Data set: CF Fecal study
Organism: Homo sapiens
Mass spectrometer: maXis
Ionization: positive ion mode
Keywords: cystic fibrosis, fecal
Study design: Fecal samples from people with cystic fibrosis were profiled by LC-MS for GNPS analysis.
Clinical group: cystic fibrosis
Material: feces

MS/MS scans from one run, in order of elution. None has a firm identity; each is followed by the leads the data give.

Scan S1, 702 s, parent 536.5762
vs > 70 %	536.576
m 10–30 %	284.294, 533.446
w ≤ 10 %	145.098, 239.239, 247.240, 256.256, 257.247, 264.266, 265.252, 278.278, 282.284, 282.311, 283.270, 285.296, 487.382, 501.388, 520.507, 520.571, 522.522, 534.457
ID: Best ion formula, uncertain: C36H74NO+. This scan alone may not settle the call.

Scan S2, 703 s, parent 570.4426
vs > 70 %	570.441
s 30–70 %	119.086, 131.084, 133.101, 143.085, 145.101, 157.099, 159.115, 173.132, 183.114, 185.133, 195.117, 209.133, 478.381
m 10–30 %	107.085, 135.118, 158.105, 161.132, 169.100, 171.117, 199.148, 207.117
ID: By mass alone: 173.132 C13H17+, 171.117 C13H15+, 169.100 C13H13+, 161.132 C12H17+, 145.101 C11H13+, 143.085 C11H11+, 133.101 C10H13+, 119.086 C9H11+, 107.085 C8H11+. No formula scored well. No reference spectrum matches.

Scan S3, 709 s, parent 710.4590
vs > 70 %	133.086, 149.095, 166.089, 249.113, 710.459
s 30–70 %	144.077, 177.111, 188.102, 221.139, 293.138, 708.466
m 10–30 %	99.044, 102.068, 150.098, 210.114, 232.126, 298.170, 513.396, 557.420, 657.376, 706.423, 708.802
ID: By mass alone: 133.086 C6H13O3+. Often a marker: 133.086 (polyethylene glycol unit); isomers are possible. No formula scored well. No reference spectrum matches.

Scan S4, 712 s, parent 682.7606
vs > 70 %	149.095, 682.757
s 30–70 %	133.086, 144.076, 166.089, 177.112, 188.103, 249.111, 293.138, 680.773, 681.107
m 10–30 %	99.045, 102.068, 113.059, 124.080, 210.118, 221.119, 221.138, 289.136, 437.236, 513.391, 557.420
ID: By mass alone: 144.076 C5H10N3O2+, 133.086 C6H13O3+, 99.045 C5H7O2+. Often a marker: 133.086 (polyethylene glycol unit); isomers are possible. No formula scored well. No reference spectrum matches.

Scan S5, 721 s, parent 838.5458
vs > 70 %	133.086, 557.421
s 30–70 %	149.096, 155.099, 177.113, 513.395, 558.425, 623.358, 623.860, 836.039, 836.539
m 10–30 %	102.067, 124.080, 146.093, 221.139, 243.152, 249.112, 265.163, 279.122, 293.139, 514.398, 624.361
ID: By mass alone: 149.096 C10H13O+, 133.086 C6H13O3+. Often a marker: 133.086 (polyethylene glycol unit); isomers are possible. No formula scored well. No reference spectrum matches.

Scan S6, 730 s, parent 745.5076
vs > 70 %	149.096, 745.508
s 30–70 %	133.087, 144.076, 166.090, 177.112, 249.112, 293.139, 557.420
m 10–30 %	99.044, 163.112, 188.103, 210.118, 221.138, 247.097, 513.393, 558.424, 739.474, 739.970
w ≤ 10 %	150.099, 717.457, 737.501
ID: By mass alone: 163.112 C11H15O+, 149.096 C10H13O+, 144.076 C5H10N3O2+, 133.087 C6H13O3+, 99.044 C5H7O2+. Often a marker: 133.087 (polyethylene glycol unit); isomers are possible. No formula scored well. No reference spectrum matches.

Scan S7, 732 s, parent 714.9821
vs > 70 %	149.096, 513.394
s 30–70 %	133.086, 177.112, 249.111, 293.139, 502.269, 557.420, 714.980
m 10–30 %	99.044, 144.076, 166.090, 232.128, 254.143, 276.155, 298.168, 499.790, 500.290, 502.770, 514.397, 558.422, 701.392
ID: By mass alone: 149.096 C10H13O+, 144.076 C5H10N3O2+, 133.086 C6H13O3+. Often a marker: 133.086 (polyethylene glycol unit); isomers are possible. No formula scored well. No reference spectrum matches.

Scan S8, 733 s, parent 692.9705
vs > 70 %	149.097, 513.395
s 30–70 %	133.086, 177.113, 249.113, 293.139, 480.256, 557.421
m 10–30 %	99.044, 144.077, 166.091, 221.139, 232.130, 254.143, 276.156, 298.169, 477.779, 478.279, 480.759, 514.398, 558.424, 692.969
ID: By mass alone: 133.086 C6H13O3+, 99.044 C5H7O2+. Often a marker: 133.086 (polyethylene glycol unit); isomers are possible. No formula scored well. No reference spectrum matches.

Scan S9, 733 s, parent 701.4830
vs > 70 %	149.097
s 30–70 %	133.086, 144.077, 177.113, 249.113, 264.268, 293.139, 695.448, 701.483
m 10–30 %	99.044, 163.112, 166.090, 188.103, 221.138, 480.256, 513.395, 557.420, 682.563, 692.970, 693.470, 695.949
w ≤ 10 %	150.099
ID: By mass alone: 149.097 C10H13O+, 133.086 C6H13O3+, 99.044 C5H7O2+. Often a marker: 133.086 (polyethylene glycol unit); isomers are possible. No formula scored well. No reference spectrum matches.

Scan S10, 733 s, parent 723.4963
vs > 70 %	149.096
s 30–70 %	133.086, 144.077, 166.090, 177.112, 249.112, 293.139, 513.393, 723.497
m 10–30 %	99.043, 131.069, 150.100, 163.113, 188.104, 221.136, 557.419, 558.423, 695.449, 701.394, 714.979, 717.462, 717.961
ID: By mass alone: 149.096 C10H13O+, 133.086 C6H13O3+. Often a marker: 133.086 (polyethylene glycol unit); isomers are possible. No formula scored well. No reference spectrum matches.

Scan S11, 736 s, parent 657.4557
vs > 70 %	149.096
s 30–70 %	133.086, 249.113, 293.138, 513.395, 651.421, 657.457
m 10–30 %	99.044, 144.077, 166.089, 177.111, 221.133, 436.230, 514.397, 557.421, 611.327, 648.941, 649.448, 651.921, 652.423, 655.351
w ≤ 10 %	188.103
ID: By mass alone: 149.096 C10H13O+, 133.086 C6H13O3+. Often a marker: 133.086 (polyethylene glycol unit); isomers are possible. No formula scored well. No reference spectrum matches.

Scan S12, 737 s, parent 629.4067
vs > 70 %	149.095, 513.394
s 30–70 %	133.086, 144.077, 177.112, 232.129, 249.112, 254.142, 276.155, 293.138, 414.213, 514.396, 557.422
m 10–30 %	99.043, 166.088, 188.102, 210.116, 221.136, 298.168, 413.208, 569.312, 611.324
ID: By mass alone: 133.086 C6H13O3+. Often a marker: 133.086 (polyethylene glycol unit); isomers are possible. No formula scored well. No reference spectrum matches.

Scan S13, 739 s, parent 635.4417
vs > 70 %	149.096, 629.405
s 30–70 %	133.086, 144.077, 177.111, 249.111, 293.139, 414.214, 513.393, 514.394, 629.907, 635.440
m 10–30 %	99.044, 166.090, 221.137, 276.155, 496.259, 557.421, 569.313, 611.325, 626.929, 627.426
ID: By mass alone: 149.096 C10H13O+, 133.086 C6H13O3+. Often a marker: 133.086 (polyethylene glycol unit); isomers are possible. No formula scored well. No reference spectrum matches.

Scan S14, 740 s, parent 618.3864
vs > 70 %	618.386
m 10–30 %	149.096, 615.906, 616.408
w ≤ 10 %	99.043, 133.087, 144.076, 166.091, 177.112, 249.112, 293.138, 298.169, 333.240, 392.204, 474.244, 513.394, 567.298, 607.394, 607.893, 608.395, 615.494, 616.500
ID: By mass alone: 149.096 C10H13O+, 144.076 C5H10N3O2+, 133.087 C6H13O3+. Often a marker: 133.087 (polyethylene glycol unit); isomers are possible. No formula scored well. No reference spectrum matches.

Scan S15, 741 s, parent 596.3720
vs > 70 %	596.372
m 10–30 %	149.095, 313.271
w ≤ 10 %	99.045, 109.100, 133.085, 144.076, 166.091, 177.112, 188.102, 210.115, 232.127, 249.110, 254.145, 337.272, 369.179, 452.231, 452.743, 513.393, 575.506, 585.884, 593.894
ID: By mass alone: 144.076 C5H10N3O2+, 109.100 C8H13+. No formula scored well. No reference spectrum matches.

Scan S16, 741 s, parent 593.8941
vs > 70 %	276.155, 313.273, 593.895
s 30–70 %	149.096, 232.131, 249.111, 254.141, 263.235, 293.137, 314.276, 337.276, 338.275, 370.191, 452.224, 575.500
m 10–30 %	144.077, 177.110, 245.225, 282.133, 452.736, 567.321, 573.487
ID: No formula scored well. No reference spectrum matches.

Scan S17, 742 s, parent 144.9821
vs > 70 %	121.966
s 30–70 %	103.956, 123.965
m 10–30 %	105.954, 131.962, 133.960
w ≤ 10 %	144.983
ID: Likely inorganic or metal-containing ion.

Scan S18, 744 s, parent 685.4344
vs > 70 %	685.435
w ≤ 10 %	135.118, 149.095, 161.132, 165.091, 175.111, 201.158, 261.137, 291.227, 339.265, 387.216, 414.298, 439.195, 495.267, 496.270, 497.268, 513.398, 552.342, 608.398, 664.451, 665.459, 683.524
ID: The ion is C42H63NaO4P+. Another ion of the same compound would help confirm this.

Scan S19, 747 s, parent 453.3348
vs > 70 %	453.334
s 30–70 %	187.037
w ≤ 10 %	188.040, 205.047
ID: Best ion formula, uncertain: C28H46NaO3+.
Possible structures for C28H46O3 [M+Na]+ (probability): Cc1c(O)cc2c(c1C=O)OC(C)(CCCC(C)CCCC(C)CCCC(C)C)CC2: 0.11; Cc1cc(O)c(C=O)c2c1OC(C)(CCCC(C)CCCC(C)CCCC(C)C)CC2: 0.10; CC(=O)c1c(O)ccc2c1OC(C)(CCCC(C)CCCC(C)CCCC(C)C)CC2: 0.06; CC(=O)c1cc2c(cc1O)OC(C)(CCCC(C)CCCC(C)CCCC(C)C)CC2: 0.04; none of these: 0.69
Peak formulas, by exact mass: 453.334 precursor; 187.037 C9H8NaO3+

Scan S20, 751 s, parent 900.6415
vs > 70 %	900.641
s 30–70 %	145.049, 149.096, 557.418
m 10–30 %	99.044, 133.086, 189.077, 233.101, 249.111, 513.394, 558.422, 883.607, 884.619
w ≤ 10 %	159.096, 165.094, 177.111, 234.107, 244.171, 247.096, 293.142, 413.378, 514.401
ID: By mass alone: 149.096 C10H13O+, 133.086 C6H13O3+, 99.044 C5H7O2+. Often a marker: 133.086 (polyethylene glycol unit); isomers are possible. No formula scored well. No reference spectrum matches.

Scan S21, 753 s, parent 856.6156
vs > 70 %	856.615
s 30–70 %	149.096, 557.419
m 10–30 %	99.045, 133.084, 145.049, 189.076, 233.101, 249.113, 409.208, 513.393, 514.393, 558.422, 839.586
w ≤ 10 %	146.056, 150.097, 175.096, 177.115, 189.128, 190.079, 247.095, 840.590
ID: Mass differences fit NH3 to 839.586. By mass alone: 149.096 C10H13O+. No formula scored well. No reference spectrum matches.

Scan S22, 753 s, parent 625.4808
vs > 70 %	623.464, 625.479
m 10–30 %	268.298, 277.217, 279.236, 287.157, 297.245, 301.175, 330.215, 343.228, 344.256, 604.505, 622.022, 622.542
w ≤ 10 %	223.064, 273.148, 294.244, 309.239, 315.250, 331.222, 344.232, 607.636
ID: Best ion formula, uncertain: C38H66NaO5+.
